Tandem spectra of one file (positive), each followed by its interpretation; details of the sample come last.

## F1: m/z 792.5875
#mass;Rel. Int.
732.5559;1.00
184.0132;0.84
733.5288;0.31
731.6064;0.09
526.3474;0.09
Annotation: Tentative composition C46H83NO7P+. This scan alone may not settle the call. Much of the strong signal is not assigned to this ion. Observed at 1198 s.

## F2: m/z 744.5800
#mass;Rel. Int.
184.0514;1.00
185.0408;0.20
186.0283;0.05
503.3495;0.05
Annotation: A weak lead: PC O-34:3, C42H80NO7P, [M+H]+. The selected precursor is its M+2 isotope peak. Estimated probability 0.56. Observed at 1200 s.

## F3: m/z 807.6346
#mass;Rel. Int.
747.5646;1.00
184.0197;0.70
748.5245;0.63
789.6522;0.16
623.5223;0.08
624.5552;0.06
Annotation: Tentative composition C47H88N2O6P+. This scan alone may not settle the call. Observed at 1201 s.

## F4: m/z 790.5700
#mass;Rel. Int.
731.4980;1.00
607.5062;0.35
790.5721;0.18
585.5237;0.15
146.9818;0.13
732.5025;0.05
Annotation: Ion C44H82NNaO7P+, likely [M+Na]+ of C44H82NO7P; structure open. Class: Glycerophospholipids. Estimated probability 0.74. Observed at 1201 s.
Peak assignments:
- 790.5721: C44H82NNaO7P+ precursor
- 731.4980: C41H73NaO7P+
- 585.5237: C39H69O3+
- 146.9818: C2H5NaO4P+

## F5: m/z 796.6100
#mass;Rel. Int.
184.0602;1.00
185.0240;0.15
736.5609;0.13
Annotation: A weak lead: PC O-38:5, C46H84NO7P, [M+H]+. The selected precursor is its M+2 isotope peak. Estimated probability 0.55. Observed at 1206 s.

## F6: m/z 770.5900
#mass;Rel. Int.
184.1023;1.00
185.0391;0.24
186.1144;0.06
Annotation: Tentative composition C47H80NO7+. This scan alone may not settle the call. Much of the strong signal is not assigned to this ion. Observed at 1207 s.

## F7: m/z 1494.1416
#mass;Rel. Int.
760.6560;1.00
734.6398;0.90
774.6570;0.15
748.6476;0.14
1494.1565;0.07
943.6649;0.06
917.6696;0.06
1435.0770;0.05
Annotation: Tentative composition C80H164N2NaO16P2+. This ion alone may not settle the call. Much of the strong signal is not assigned to this ion. Observed at 1219 s.

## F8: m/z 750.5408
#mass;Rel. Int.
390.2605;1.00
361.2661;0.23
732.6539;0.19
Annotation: Composition C43H77NO7P+; not identified further. This scan alone may not settle the call. Observed at 1227 s.

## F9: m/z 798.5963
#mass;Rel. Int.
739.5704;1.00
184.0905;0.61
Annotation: Tentative composition C45H85NO8P+. This scan alone may not settle the call. Observed at 1232 s.

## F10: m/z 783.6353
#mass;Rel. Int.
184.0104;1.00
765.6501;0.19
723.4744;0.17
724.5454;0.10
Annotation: Tentative composition C45H88N2O6P+. This scan alone may not settle the call. Observed at 1244 s.

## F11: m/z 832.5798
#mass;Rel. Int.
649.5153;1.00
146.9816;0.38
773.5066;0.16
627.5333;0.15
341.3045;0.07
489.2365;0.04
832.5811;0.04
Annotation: A weak lead: PC 38:4, C46H84NO8P, [M+Na]+. Estimated probability 0.50. Observed at 1252 s.
Peak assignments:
- 832.5811: C46H84NNaO8P+ precursor
- 773.5066: C43H75NaO8P+
- 489.2365: C25H39NaO6P+
- 341.3045: C21H41O3+
- 146.9816: C2H5NaO4P+

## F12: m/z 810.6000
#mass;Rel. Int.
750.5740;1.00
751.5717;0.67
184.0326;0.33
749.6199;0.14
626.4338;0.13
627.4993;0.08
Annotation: Tentative composition C46H85NO8P+. This scan alone may not settle the call. Observed at 1258 s.

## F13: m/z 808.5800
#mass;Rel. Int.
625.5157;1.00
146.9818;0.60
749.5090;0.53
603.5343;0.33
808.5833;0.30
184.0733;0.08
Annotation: Tentative composition C44H84NNaO8P+. Class: Glycerophospholipids. Estimated probability 0.64. Observed at 1266 s.
Peak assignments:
- 808.5833: C44H84NNaO8P+ precursor
- 749.5090: C41H75NaO8P+
- 603.5343: C39H71O4+
- 146.9818: C2H5NaO4P+

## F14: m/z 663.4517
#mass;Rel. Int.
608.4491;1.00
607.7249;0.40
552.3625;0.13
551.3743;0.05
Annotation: Composition C42H64O4P+; not identified further. This scan alone may not settle the call. Much of the strong signal is not assigned to this ion. Observed at 1270 s.

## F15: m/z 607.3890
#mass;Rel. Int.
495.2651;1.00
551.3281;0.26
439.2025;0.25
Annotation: Ion C38H56O4P+, likely [M+H]+ of C38H55O4P; structure open. Class: Organic phosphoric acids and derivatives. Estimated probability 0.88. Observed at 1273 s.
Peak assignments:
- 551.3281: C34H48O4P+
- 495.2651: C30H40O4P+
- 439.2025: C26H32O4P+
Candidates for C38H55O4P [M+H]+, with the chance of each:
- CC(C)(C)c1ccc(OP(=O)(Oc2ccc(C(C)(C)C)cc2C(C)(C)C)Oc2ccc(C(C)(C)C)cc2C(C)(C)C)cc1 (in silico): 0.16
- (2-tert-butylphenyl) bis(2,4-ditert-butylphenyl) phosphate, CC(C)(C)c1ccc(OP(=O)(Oc2ccccc2C(C)(C)C)Oc2ccc(C(C)(C)C)cc2C(C)(C)C)c(C(C)(C)C)c1: 0.04
- none of these: 0.80

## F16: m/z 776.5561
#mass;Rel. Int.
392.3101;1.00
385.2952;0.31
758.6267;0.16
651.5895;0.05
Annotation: Composition C45H79NO7P+; not identified further. This scan alone may not settle the call. Observed at 1291 s.

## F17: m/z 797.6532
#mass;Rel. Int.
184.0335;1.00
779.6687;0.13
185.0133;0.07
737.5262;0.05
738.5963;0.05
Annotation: Tentative composition C46H90N2O6P+. This scan alone may not settle the call. Much of the strong signal is not assigned to this ion. Observed at 1294 s.

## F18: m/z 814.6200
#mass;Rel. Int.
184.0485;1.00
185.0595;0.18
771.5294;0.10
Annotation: Tentative composition C46H87NO8P+. The selected precursor is its M+2 isotope peak. Estimated probability 0.61. Observed at 1296 s.

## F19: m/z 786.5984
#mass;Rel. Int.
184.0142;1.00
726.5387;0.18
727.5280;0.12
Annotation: Tentative composition C44H85NO8P+. This scan alone may not settle the call. Observed at 1296 s.

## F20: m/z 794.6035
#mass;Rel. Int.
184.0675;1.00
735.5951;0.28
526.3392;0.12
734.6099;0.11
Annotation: Tentative composition C46H85NO7P+. Much of the strong signal is not assigned to this ion. Observed at 1298 s.

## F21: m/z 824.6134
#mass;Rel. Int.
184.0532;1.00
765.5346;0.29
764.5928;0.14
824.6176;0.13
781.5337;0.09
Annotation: Tentative composition C47H87NO8P+. This scan alone may not settle the call. Observed at 1298 s.

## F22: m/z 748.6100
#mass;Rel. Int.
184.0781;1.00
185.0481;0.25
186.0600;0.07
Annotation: Tentative composition C42H85NO7P+. The selected precursor is its M+2 isotope peak. Observed at 1301 s.

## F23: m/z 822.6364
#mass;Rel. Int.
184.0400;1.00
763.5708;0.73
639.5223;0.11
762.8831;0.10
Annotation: Tentative composition C48H89NO7P+. This scan alone may not settle the call. Observed at 1305 s.

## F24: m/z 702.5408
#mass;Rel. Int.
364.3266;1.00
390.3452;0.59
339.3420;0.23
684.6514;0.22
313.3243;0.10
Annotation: Tentative composition C39H77NO7P+. This scan alone may not settle the call. Observed at 1308 s.

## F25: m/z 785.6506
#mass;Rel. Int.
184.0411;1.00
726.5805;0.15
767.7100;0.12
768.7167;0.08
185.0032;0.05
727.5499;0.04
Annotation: Tentative composition C45H90N2O6P+. Observed at 1320 s.

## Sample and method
Organism: Homo sapiens
Mass spectrometer: LTQ Velos ETD
Method: LC-MS/MS lipidomics positive mode
Material: blood plasma
Clinical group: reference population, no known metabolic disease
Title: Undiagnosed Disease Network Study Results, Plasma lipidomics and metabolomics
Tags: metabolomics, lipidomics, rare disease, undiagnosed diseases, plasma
